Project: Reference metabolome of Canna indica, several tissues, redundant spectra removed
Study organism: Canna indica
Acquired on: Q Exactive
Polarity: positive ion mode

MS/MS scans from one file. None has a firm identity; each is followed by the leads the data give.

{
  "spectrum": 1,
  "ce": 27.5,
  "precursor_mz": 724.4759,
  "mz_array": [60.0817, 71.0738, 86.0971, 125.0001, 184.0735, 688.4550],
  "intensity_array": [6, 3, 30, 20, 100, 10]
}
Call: Candidate ion formulas, none certain: C36H71NO11P+, score 0.53; C41H67NNaO8+, score 0.09. Under C36H71NO11P+: fragment formulas: 688.4550 C36H67NO9P+, 184.0735 C5H15NO4P+, 125.0001 C2H6O4P+, 86.0971 C5H12N+, 60.0817 C3H10N+.

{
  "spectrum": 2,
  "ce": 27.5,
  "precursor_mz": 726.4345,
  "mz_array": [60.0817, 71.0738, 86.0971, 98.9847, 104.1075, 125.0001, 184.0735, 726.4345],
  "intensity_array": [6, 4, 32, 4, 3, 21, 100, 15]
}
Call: Candidate ion formulas, none certain: C38H65NO10P+, score 0.60; C43H61NNaO7+, score 0.15. Top candidate: [M+H]+ of C38H64NO10P. Under C38H65NO10P+: fragments: 184.0735 C5H15NO4P+, 125.0001 C2H6O4P+, 86.0971 C5H12N+, 60.0817 C3H10N+.

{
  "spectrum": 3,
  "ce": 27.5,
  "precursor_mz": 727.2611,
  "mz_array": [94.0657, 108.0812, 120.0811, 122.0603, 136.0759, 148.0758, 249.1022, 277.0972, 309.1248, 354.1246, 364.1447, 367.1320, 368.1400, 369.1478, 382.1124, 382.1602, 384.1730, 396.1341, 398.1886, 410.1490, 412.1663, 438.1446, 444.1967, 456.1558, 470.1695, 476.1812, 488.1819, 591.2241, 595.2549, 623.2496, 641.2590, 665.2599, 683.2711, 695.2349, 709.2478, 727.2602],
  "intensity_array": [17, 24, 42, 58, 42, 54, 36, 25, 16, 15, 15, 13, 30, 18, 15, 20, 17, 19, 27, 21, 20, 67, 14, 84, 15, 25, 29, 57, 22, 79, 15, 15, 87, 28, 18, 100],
  "assignment": ["C6H8N+", "C7H10N+", "C8H10N+", "C7H8NO+", "C8H10NO+", "C9H10NO+", "C16H13N2O+", "C17H13N2O2+", "C18H17N2O3+", "C22H16N3O2+", "", "C23H17N3O2+•", "C23H18N3O2+", "C23H19N3O2+•", "", "C29H20N+", "C24H22N3O2+", "C21H20N2O6+•", "C25H24N3O2+", "C22H22N2O6+•", "C25H22N3O3+", "C23H22N2O7+•", "C31H26NO2+", "C26H22N3O5+", "", "C23H28N2O9+•", "C27H26N3O6+", "", "", "", "", "", "", "", "", "C38H39N4O11+ precursor"]
}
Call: Likely formula C38H38N4O11 ([M+H]+, ion C38H39N4O11+). Estimated probability 0.96.
Possible structures for C38H38N4O11 [M+H]+ (probability): C#CC1=C(C)C(=CC2=NC(=C3c4[nH]c(Cc5[nH]c(C=O)c(C)c5CCOC(=O)CC(=O)O)c(C)c4C(=O)C3C(=O)OC)C(CCC(=O)O)C2C)NC1=O (in silico) (0.18); other (0.82)

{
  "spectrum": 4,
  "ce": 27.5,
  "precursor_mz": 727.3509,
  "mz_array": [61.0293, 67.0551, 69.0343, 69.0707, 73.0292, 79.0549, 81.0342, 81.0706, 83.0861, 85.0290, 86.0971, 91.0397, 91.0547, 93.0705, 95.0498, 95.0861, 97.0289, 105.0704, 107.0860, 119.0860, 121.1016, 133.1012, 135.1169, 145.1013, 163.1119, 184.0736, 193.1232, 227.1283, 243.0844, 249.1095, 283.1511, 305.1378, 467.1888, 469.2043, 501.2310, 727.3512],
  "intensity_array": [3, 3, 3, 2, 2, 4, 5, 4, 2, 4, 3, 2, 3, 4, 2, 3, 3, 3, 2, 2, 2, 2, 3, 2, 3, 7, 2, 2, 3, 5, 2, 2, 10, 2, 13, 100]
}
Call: Low-mass fragments fit 163.1119 C11H15O+, 145.1013 C11H13+, 135.1169 C10H15+, 133.1012 C10H13+, 121.1016 C9H13+, 119.0860 C9H11+, 107.0860 C8H11+, 105.0704 C8H9+, 97.0289 C5H5O2+, 95.0861 C7H11+, 95.0498 C6H7O+, 93.0705 C7H9+, 91.0547 C7H7+, 91.0397 C3H7O3+, 86.0971 C5H12N+, 85.0290 C4H5O2+, 83.0861 C6H11+, 81.0706 C6H9+, 81.0342 C5H5O+, 79.0549 C6H7+. Often a marker: 91.0547 (benzyl or tropylium); isomers are possible.

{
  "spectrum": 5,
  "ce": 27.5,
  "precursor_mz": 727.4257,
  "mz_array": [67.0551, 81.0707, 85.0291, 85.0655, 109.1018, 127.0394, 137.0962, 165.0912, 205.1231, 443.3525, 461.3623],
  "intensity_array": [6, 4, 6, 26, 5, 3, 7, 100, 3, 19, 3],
  "assignment": ["C5H7+", "", "C4H5O2+", "C5H9O+", "C8H13+", "", "C9H13O+", "C10H13O2+", "", "C29H47O3+", ""]
}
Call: Tentative composition C38H63O13+. Estimated probability 0.57.

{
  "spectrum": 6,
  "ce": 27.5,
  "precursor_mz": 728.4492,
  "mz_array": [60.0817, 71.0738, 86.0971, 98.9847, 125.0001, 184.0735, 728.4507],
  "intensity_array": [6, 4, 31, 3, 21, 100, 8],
  "assignment": ["C3H10N+", "", "C5H12N+", "", "C2H6O4P+", "C5H15NO4P+", "C38H67NO10P+ precursor"]
}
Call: Tentatively the lipid PS 32:4 (C38H66NO10P, [M+H]+). Estimated probability 0.67.

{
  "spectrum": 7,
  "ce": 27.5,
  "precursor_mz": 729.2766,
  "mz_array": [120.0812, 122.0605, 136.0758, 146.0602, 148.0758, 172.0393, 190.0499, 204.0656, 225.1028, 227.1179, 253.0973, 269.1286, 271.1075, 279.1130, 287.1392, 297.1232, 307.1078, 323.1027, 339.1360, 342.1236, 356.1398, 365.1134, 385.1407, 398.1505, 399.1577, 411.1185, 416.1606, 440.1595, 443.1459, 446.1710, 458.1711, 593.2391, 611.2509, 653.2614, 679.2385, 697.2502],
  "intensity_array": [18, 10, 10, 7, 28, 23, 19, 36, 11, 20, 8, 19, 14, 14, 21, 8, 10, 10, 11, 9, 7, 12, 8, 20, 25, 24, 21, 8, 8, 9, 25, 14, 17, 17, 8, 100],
  "assignment": ["C8H10N+", "C7H8NO+", "C8H10NO+", "C9H8NO+", "C9H10NO+", "C10H6NO2+", "C10H8NO3+", "C11H10NO3+", "C14H13N2O+", "C14H15N2O+", "C15H13N2O2+", "C16H17N2O2+", "", "C17H15N2O2+", "C16H19N2O3+", "", "C18H15N2O3+", "", "C19H19N2O4+", "", "C22H18N3O2+", "C20H17N2O5+", "C20H21N2O6+", "C24H20N3O3+", "C21H23N2O6+", "C18H21NO10+•", "C24H22N3O4+", "", "C22H23N2O8+", "", "C23H26N2O8+•", "", "", "C36H37N4O8+ (loss of C2H4O3)", "", ""]
}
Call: [M+H]+ of C38H40N4O11, probably Sao-PxB, C=CC1=C(C)C(=Cc2[nH]c(C3c4[nH]c(Cc5[nH]c(C=O)c(C)c5CCOC(=O)CC(=O)O)c(C)c4C(=O)C3C(=O)OC)c(CCC(=O)O)c2C)NC1=O. Estimated probability 0.83.
Possible structures for C38H40N4O11 [M+H]+ (probability): Sao-PxB, C=CC1=C(C)C(=Cc2[nH]c(C3c4[nH]c(Cc5[nH]c(C=O)c(C)c5CCOC(=O)CC(=O)O)c(C)c4C(=O)C3C(=O)OC)c(CCC(=O)O)c2C)NC1=O (0.83); other (0.17)

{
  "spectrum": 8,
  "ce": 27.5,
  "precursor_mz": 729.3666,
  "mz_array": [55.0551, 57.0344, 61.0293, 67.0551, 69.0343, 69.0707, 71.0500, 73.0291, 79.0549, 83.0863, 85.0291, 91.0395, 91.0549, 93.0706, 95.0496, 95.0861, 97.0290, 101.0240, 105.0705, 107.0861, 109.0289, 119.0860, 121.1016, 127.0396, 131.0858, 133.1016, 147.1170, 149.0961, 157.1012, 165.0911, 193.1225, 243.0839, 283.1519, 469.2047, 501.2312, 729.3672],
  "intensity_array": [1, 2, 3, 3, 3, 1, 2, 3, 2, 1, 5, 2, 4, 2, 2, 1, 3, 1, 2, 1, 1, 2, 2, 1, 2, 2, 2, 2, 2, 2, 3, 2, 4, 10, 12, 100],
  "assignment": ["C4H7+", "C3H5O+", "C2H5O2+", "C5H7+", "C4H5O+", "C5H9+", "C4H7O+", "C3H5O2+", "C6H7+", "C6H11+", "C4H5O2+", "C3H7O3+", "C7H7+", "C7H9+", "C6H7O+", "C7H11+", "C5H5O2+", "C4H5O3+", "C8H9+", "C8H11+", "C6H5O2+", "C9H11+", "C9H13+", "C6H7O3+", "C10H11+", "C10H13+", "C11H15+", "C10H13O+", "C12H13+", "C10H13O2+", "C12H17O2+", "C9H16NaO6+", "C13H24NaO5+", "C21H34NaO10+", "C22H38NaO11+", "C34H58NaO15+ precursor"]
}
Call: Tentative composition C34H58NaO15+. Estimated probability 0.77.

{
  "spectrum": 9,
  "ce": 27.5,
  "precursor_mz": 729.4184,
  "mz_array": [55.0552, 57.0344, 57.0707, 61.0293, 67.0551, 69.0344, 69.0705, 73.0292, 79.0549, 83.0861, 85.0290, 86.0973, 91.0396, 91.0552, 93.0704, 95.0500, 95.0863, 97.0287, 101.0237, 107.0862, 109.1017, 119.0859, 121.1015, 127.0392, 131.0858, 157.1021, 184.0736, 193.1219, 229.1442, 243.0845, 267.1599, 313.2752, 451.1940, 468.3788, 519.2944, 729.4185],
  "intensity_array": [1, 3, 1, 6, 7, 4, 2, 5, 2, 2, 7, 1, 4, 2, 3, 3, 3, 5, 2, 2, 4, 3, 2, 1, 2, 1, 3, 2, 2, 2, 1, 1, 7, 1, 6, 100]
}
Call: Low-mass fragments fit 157.1021 C12H13+, 131.0858 C10H11+, 127.0392 C6H7O3+, 121.1015 C9H13+, 119.0859 C9H11+, 109.1017 C8H13+, 107.0862 C8H11+, 101.0237 C4H5O3+, 97.0287 C5H5O2+, 95.0863 C7H11+, 95.0500 C6H7O+, 93.0704 C7H9+, 91.0396 C3H7O3+, 85.0290 C4H5O2+, 83.0861 C6H11+, 79.0549 C6H7+, 73.0292 C3H5O2+, 69.0705 C5H9+.

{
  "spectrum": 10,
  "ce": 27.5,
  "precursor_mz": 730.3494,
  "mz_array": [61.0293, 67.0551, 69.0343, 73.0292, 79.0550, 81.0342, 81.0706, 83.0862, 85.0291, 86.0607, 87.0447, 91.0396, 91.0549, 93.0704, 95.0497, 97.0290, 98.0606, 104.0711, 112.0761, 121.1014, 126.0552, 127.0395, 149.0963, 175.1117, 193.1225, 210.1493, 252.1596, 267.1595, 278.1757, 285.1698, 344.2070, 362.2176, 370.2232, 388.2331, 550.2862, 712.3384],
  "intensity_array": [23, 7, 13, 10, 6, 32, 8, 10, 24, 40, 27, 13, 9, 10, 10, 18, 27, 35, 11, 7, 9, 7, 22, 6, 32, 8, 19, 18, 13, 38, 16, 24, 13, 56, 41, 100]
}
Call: Precursor loses C6H12O6 to 550.2862. Low-mass fragments fit 149.0963 C10H13O+, 127.0395 C6H7O3+, 126.0552 C6H8NO2+, 121.1014 C9H13+, 112.0761 C6H10NO+, 104.0711 C4H10NO2+, 98.0606 C5H8NO+, 97.0290 C5H5O2+, 95.0497 C6H7O+, 93.0704 C7H9+, 91.0549 C7H7+, 91.0396 C3H7O3+, 87.0447 C4H7O2+, 86.0607 C4H8NO+, 85.0291 C4H5O2+, 83.0862 C6H11+, 81.0706 C6H9+, 81.0342 C5H5O+, 79.0550 C6H7+. Candidate ion formulas, none certain: C44H48N3O7+, score 0.41.

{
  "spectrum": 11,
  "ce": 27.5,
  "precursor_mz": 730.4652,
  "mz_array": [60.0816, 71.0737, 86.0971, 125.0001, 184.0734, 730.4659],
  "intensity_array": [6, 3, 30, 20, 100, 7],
  "assignment": ["C3H10N+", "", "C5H12N+", "C2H6O4P+", "C5H15NO4P+", "C38H69NO10P+ precursor"]
}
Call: Likely the lipid PC 30:4;O2 (C38H69NO10P, [M]+). Estimated probability 0.86.

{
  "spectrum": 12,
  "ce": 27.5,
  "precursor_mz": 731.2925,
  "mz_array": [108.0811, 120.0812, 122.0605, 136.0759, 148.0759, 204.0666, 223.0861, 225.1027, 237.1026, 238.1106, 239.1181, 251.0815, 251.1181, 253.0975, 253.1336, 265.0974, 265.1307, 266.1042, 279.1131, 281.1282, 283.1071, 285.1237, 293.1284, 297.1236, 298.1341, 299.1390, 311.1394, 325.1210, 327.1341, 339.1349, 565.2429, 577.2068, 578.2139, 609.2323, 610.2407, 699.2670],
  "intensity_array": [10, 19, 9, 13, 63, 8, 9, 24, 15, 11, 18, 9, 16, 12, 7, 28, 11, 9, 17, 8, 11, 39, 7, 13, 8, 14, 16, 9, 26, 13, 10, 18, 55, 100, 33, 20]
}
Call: Precursor loses CH4O to 699.2670. Low-mass fragments fit 136.0759 C8H10NO+, 122.0605 C7H8NO+, 120.0812 C8H10N+, 108.0811 C7H10N+. Often a marker: 120.0812 (phenylalanine immonium); isomers are possible. Candidate ion formulas, none certain: C38H43N4O11+, score 0.13.

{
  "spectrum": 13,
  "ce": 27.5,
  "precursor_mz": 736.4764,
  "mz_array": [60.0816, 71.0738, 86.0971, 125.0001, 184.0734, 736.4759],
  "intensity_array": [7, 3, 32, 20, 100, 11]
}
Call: Low-mass fragments fit 86.0971 C5H12N+. Candidate ion formulas, none certain: C42H67NNaO8+, score 0.09.

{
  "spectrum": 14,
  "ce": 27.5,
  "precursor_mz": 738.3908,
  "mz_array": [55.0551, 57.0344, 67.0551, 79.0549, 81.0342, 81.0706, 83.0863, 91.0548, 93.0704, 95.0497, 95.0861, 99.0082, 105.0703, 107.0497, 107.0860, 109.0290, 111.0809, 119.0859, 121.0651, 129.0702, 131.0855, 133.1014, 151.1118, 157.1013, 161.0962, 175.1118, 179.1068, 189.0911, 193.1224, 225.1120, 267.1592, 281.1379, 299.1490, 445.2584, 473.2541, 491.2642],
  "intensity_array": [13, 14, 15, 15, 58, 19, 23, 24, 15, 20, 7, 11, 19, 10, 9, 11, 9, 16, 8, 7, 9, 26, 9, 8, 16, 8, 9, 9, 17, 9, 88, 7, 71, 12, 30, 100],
  "assignment": ["C4H7+", "C3H5O+", "C5H7+", "C6H7+", "C5H5O+", "C6H9+", "C6H11+", "C7H7+", "C7H9+", "C6H7O+", "C7H11+", "C4H3O3+", "C8H9+", "C7H7O+", "C8H11+", "C6H5O2+", "C7H11O+", "C9H11+", "C8H9O+", "C10H9+", "C10H11+", "C10H13+", "C10H15O+", "C12H13+", "C11H13O+", "C12H15O+", "C11H15O2+", "C12H13O2+", "C12H17O2+", "C12H17O4+", "C15H23O4+", "", "C15H23O6+", "", "", ""]
}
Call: Tentative composition C34H60NO16+. Estimated probability 0.56.

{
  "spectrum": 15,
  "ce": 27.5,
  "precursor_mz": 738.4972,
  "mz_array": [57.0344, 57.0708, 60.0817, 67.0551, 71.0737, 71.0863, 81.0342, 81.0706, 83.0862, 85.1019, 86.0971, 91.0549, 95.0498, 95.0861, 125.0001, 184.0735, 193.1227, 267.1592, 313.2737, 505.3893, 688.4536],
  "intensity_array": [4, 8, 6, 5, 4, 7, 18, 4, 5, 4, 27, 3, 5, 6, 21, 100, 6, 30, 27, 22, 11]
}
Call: Low-mass fragments fit 95.0861 C7H11+, 95.0498 C6H7O+, 86.0971 C5H12N+, 81.0342 C5H5O+, 71.0863 C5H11+.

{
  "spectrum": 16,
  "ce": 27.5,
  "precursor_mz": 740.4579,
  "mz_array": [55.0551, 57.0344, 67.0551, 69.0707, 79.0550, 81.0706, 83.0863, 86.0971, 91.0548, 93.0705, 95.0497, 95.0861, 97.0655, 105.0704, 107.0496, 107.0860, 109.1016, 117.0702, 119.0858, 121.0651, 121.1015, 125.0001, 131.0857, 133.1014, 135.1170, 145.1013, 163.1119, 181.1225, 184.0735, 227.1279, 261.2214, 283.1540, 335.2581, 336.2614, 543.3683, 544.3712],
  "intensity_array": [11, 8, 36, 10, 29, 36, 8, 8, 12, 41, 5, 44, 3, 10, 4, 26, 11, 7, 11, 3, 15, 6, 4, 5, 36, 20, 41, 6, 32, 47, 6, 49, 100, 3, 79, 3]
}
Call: Low-mass fragments fit 163.1119 C11H15O+, 145.1013 C11H13+, 135.1170 C10H15+, 121.1015 C9H13+, 119.0858 C9H11+, 117.0702 C9H9+, 109.1016 C8H13+, 107.0860 C8H11+, 105.0704 C8H9+, 95.0861 C7H11+, 93.0705 C7H9+, 91.0548 C7H7+, 86.0971 C5H12N+, 83.0863 C6H11+, 81.0706 C6H9+, 79.0550 C6H7+.
